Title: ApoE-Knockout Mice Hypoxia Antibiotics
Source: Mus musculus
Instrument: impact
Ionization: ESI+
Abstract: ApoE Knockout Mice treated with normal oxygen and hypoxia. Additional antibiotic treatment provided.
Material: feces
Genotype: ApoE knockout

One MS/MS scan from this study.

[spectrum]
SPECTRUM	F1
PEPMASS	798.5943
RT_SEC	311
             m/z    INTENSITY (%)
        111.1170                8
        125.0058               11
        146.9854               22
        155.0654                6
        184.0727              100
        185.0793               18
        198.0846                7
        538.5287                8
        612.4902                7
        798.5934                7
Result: Ion formula probably C45H83NO8P+. The selected precursor is its M+2 isotope peak. (p = 0.53)
